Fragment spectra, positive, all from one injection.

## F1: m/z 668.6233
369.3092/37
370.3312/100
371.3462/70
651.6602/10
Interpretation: Ion formula probably C45H80NO2+. What was isolated is the M+2 isotope of that ion. Eluted at 28.5 min.

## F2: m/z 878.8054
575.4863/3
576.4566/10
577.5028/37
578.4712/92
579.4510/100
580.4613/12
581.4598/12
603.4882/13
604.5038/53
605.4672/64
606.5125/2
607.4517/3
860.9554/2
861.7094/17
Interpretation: Ion formula probably C55H106NO6+. What was isolated is the M+2 isotope of that ion. Eluted at 28.3 min.

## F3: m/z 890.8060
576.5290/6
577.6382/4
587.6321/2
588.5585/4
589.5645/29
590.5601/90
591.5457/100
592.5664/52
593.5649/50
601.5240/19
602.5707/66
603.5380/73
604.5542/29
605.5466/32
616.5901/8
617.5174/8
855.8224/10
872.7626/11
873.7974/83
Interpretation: Ion formula probably C56H106NO6+. What was isolated is the M+2 isotope of that ion. Eluted at 27.9 min.

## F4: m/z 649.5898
95.0854/15 <C7H11+>
107.0855/5 <C8H11+>
109.1011/12 <C8H13+>
121.1012/7 <C9H13+>
123.1169/9 <C9H15+>
135.1171/9 <C10H15+>
147.1170/5 <C11H15+>
149.1326/8 <C11H17+>
163.1483/6 <C12H19+>
301.2892/7 <C22H37+>
319.2632/14 <C21H35O2+>
321.2791/11 <C21H37O2+>
327.3046/6 <C24H39+>
329.3209/5 <C24H41+>
333.2791/13 <C22H37O2+>
341.3203/7 <C25H41+>
347.2949/9 <C23H39O2+>
361.3108/17 <C24H41O2+>
373.3105/16 <C25H41O2+>
387.3257/9 <C26H43O2+>
441.3730/10 <C30H49O2+>
649.5926/100 <C45H77O2+ precursor>
Interpretation: Tentatively the lipid CE 18:2 (C45H76O2, [M+H]+). Eluted at 28.4 min.

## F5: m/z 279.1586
148.9905/23
205.0861/100 <C12H13O3+ (C4H10O lost)>
Interpretation: C16H23O4+; most likely C16H22O4 as [M+H]+. No structure assigned. Eluted at 28.0 min.

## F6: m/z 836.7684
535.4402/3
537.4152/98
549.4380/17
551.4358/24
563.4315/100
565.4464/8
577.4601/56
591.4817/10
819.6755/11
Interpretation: Ion formula probably C52H102NO6+. This scan alone may not settle the call. Much of the strong signal is not assigned to this ion. Eluted at 27.9 min.

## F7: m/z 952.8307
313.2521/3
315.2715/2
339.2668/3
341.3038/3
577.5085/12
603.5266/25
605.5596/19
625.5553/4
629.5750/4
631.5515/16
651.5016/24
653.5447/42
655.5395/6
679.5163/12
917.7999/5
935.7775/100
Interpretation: Composition C61H110NO6+; not identified further. Much of the strong signal is not assigned to this ion. Eluted at 28.0 min.

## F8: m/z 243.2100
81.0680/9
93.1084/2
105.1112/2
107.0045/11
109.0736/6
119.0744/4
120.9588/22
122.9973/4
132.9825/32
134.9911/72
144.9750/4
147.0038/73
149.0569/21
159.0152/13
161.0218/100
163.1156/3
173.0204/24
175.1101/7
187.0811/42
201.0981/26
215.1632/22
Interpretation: Composition C18H27+; not identified further. This scan alone may not settle the call. Much of the strong signal is not assigned to this ion. Eluted at 28.4 min.

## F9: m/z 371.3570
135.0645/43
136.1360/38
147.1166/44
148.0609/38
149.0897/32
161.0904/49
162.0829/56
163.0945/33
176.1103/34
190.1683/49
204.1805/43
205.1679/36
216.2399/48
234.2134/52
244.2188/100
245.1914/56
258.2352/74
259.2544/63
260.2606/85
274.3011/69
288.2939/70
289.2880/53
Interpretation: By mass alone: 148.0609 C5H10NO4+, 147.1166 C11H15+. Eluted at 28.5 min.

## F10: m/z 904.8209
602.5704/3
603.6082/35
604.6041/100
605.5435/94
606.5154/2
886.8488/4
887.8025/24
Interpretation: Ion formula probably C57H108NO6+. What was isolated is the M+2 isotope of that ion. Eluted at 28.1 min.

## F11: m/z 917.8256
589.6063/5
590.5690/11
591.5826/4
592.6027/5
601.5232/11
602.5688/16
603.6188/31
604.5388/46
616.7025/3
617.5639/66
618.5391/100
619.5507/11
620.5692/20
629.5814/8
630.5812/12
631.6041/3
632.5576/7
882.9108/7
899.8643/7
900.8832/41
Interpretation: Ion formula probably C57H109N2O6+. Eluted at 28.3 min.

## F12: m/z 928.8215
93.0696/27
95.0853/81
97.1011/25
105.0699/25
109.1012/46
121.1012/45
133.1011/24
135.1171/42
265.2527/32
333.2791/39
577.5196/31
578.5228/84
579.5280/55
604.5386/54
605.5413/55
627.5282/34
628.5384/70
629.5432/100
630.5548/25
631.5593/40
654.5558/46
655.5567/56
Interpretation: Composition C59H108NO6+; not identified further. What was isolated is the M+2 isotope of that ion. Eluted at 27.9 min.

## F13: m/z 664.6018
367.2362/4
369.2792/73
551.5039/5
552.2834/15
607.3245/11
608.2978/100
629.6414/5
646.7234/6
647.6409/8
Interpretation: Ion formula probably C45H78NO2+. This scan alone may not settle the call. Much of the strong signal is not assigned to this ion. Eluted at 28.0 min.

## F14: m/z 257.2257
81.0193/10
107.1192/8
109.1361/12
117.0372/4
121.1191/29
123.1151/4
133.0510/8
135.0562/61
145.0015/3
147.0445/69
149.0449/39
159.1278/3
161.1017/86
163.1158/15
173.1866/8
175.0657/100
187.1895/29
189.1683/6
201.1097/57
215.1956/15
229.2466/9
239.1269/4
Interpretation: Composition C19H29+; not identified further. This scan alone may not settle the call. Much of the strong signal is not assigned to this ion. Eluted at 28.5 min.

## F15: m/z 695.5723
135.1170/3
147.1169/4 <C11H15+>
161.1325/5 <C12H17+>
175.1484/3
327.2296/100 <C20H32NaO2+>
369.3522/11 <C27H45+>
695.5740/73 <C47H76NaO2+ precursor>
Interpretation: Likely the lipid CE 20:4 (C47H76O2, [M+Na]+). Eluted at 28.0 min.

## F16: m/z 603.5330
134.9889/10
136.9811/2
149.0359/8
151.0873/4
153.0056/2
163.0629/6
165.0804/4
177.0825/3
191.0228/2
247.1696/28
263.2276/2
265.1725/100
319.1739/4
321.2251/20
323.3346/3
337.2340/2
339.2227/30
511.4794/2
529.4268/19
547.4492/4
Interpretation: Ion formula probably C39H71O4+. This scan alone may not settle the call. Much of the strong signal is not assigned to this ion. Eluted at 28.1 min.

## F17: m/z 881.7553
577.4706/14
578.4800/3
579.4969/7
580.4620/8
581.5211/7
582.4709/3
597.4297/4
599.4306/100 <C35H60NaO6+>
600.4077/4
603.4175/10
605.5194/3
606.5058/6
607.4819/5
625.4441/74
626.4413/3
Interpretation: C55H102NaO6+; most likely C55H102O6 as [M+Na]+. No structure assigned. Class: Glycerolipids. This scan alone may not settle the call. Eluted at 28.1 min.

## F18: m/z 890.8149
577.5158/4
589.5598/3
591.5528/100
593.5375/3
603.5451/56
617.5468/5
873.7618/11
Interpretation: Ion formula probably C56H108NO6+. Eluted at 28.3 min.

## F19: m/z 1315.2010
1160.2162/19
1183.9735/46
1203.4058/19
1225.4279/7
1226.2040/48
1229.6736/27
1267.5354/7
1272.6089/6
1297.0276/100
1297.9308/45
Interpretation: Composition C90H156NO4+; not identified further. This ion alone may not settle the call. Much of the strong signal is not assigned to this ion. Eluted at 28.5 min.

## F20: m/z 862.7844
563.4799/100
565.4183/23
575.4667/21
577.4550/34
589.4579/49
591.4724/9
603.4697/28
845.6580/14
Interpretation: Composition C54H104NO6+; not identified further. This scan alone may not settle the call. Much of the strong signal is not assigned to this ion. Eluted at 27.8 min.

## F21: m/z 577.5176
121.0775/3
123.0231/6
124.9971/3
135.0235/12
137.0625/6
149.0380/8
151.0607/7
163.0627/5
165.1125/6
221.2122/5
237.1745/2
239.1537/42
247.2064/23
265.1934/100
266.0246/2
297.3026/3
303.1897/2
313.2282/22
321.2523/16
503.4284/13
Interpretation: Composition C37H69O4+; not identified further. This scan alone may not settle the call. Eluted at 28.1 min.

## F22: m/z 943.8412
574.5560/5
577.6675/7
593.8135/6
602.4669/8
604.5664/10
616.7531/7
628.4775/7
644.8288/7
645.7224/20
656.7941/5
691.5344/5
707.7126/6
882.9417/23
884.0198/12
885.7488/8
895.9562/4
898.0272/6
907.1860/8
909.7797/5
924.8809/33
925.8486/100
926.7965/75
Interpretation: Ion formula probably C59H111N2O6+. This ion alone may not settle the call. Eluted at 28.1 min.

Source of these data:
Organism: Homo sapiens
MS platform: LTQ Velos ETD
Method: LC-MS/MS lipidomics positive mode
Clinical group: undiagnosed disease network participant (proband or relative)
Material: blood plasma
Title: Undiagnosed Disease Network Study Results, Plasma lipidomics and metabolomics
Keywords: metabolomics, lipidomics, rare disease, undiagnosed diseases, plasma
